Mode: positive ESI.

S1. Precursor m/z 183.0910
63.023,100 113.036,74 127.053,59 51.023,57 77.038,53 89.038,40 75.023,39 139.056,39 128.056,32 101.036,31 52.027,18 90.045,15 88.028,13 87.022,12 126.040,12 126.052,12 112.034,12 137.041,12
C12H11N2+; most likely C12H10N2 as [M+H]+. No structure assigned. This scan alone may not settle the call. RT = 107 s.
Structure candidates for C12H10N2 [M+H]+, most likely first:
  5,10-dihydrophenazine, c1ccc2c(c1)Nc1ccccc1N2: 0.07
  9H-carbazol-3-amine, Nc1ccc2[nH]c3ccccc3c2c1: 0.05
  none of these: 0.88

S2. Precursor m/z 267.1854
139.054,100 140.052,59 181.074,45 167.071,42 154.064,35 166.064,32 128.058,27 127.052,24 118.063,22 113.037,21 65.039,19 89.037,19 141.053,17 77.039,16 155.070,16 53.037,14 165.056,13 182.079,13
Reads as calcium adduct ion (CaC14H29NO+). RT = 107 s

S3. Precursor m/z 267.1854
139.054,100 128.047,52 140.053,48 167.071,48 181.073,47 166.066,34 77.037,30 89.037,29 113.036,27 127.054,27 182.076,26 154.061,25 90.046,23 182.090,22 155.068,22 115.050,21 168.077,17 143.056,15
Reads as calcium adduct ion (CaC14H29NO+). RT = 109 s

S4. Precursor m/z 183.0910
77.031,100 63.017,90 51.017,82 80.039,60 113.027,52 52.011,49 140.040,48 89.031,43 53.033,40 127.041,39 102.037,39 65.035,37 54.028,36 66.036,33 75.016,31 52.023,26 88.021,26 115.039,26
The ion is C12H11N2+. This scan alone may not settle the call. Much of the strong signal is not assigned to this ion. RT = 109 s

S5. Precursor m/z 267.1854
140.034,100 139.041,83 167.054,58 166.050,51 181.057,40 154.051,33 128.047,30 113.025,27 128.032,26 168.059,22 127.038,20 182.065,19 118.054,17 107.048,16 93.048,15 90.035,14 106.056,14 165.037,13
Best ion formula, uncertain: C18H23N2+. This scan alone may not settle the call. Much of the strong signal is not assigned to this ion. RT = 109 s

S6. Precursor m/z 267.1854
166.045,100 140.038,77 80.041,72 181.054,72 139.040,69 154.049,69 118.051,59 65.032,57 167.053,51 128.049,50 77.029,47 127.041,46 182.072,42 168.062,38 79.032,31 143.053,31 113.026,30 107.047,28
Best ion formula, uncertain: C18H23N2+. This scan alone may not settle the call. Much of the strong signal is not assigned to this ion. RT = 110 s

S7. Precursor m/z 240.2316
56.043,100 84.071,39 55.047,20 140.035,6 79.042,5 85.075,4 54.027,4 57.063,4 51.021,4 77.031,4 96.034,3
The ion is C15H30NO+. This scan alone may not settle the call. Much of the strong signal is not assigned to this ion. RT = 110 s

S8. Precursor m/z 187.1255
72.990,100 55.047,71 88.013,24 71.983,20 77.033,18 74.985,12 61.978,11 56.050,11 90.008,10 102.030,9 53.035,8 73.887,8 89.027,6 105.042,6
Best ion formula, uncertain: C9H19N2S+. This scan alone may not settle the call. Much of the strong signal is not assigned to this ion. RT = 110 s

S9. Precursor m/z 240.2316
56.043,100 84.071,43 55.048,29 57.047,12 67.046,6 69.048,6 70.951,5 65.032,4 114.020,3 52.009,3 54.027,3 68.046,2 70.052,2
The ion is C15H30NO+. This scan alone may not settle the call. Much of the strong signal is not assigned to this ion. RT = 111 s

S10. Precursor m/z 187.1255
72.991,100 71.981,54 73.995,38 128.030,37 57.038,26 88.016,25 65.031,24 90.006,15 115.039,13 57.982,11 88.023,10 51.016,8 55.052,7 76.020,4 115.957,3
Best ion formula, uncertain: C9H19N2S+. This scan alone may not settle the call. Much of the strong signal is not assigned to this ion. RT = 111 s

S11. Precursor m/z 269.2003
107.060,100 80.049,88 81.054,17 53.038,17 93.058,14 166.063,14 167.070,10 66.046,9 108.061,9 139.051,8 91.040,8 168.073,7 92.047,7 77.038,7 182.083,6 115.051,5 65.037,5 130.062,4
Likely 6PPD, CC(C)CC(C)Nc1ccc(Nc2ccccc2)cc1 (C18H24N2, [M+H]+). Likely class: Organonitrogen compounds. RT = 112 s.
Structure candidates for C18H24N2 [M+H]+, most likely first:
  6PPD, CC(C)CC(C)Nc1ccc(Nc2ccccc2)cc1: 0.89
  4-N-hexan-2-yl-1-N-phenylbenzene-1,4-diamine, CCCCC(C)Nc1ccc(Nc2ccccc2)cc1: 0.04
  none of these: 0.07

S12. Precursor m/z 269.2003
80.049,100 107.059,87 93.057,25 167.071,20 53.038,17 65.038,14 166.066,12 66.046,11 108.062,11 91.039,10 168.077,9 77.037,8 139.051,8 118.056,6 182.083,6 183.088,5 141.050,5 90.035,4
Likely 6PPD, CC(C)CC(C)Nc1ccc(Nc2ccccc2)cc1 (C18H24N2, [M+H]+). RT = 112 s.
Structure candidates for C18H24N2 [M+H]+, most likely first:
  6PPD, CC(C)CC(C)Nc1ccc(Nc2ccccc2)cc1: 0.89
  4-N-hexan-2-yl-1-N-phenylbenzene-1,4-diamine, CCCCC(C)Nc1ccc(Nc2ccccc2)cc1: 0.04
  none of these: 0.07

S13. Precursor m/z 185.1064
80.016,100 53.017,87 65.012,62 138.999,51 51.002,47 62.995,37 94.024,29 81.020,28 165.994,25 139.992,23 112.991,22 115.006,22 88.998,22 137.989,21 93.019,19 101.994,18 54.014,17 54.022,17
Best ion formula, uncertain: C12H13N2+. This scan alone may not settle the call. Much of the strong signal is not assigned to this ion. RT = 113 s

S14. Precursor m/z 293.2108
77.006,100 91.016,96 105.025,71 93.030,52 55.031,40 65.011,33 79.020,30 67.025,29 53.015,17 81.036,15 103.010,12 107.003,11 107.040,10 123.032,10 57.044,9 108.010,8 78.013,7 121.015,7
The ion is C18H29O3+. This scan alone may not settle the call. Much of the strong signal is not assigned to this ion. RT = 113 s

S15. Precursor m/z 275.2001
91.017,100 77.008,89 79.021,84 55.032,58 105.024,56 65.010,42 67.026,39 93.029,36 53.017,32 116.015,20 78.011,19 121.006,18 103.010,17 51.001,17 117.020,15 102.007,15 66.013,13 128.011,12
The ion is C18H27O2+. This scan alone may not settle the call. Much of the strong signal is not assigned to this ion. RT = 114 s

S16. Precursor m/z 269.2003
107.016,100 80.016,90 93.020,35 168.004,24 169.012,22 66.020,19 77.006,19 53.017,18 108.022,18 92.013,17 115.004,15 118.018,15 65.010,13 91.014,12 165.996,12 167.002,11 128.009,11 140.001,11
The ion is C18H25N2+. This scan alone may not settle the call. Much of the strong signal is not assigned to this ion. RT = 114 s

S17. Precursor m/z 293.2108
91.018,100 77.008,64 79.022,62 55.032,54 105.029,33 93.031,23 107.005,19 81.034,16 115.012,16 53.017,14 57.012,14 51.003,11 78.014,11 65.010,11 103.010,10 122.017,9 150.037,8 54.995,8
The ion is C18H29O3+. This scan alone may not settle the call. Much of the strong signal is not assigned to this ion. RT = 114 s

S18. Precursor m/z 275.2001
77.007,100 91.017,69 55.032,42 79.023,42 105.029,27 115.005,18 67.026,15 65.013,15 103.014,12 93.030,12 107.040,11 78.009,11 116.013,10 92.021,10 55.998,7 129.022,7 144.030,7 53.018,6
The ion is C18H27O2+. This scan alone may not settle the call. Much of the strong signal is not assigned to this ion. RT = 114 s

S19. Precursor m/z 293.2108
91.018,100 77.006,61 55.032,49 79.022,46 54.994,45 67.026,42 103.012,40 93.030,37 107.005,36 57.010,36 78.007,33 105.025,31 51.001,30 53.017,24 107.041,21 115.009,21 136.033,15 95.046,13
The ion is C18H29O3+. This scan alone may not settle the call. Much of the strong signal is not assigned to this ion. RT = 115 s

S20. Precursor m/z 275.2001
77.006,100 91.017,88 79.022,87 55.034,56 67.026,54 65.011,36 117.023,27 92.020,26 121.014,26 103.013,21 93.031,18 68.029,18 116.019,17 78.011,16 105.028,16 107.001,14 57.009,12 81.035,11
The ion is C18H27O2+. This scan alone may not settle the call. Much of the strong signal is not assigned to this ion. RT = 115 s

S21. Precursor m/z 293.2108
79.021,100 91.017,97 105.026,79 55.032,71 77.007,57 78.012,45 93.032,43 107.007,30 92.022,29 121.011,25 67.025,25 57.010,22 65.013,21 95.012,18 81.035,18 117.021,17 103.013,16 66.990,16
The ion is C18H29O3+. This scan alone may not settle the call. Much of the strong signal is not assigned to this ion. RT = 115 s

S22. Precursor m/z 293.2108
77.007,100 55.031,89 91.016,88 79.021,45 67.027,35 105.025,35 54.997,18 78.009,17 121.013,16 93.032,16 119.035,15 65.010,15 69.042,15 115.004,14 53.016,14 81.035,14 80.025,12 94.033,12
The ion is C18H29O3+. This scan alone may not settle the call. Much of the strong signal is not assigned to this ion. RT = 115 s

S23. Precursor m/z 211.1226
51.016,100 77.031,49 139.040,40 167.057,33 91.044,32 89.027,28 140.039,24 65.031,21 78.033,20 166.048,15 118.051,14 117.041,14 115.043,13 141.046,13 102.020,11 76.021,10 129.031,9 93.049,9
Best ion formula, uncertain: C14H15N2+. This scan alone may not settle the call. Much of the strong signal is not assigned to this ion. RT = 116 s

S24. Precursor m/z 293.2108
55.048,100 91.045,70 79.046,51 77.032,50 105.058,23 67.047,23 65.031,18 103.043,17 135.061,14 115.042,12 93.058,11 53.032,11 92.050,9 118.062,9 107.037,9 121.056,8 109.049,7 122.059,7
The ion is C18H29O3+. This scan alone may not settle the call. Much of the strong signal is not assigned to this ion. RT = 116 s

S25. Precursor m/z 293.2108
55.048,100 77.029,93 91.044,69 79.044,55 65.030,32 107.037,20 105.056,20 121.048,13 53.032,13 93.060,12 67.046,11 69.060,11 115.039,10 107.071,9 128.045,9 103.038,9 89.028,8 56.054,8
The ion is C18H29O3+. This scan alone may not settle the call. Much of the strong signal is not assigned to this ion. RT = 116 s

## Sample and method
Species: Antarctic bacteria
MS platform: Agilent QTOF
Study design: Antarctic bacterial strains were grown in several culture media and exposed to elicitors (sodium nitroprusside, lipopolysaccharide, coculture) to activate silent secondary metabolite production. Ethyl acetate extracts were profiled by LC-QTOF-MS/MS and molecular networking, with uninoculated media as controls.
Sample: medium: IMA
Dataset: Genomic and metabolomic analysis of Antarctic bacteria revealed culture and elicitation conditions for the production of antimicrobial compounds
Keywords: Metabolome, Antarctic, Bacteria
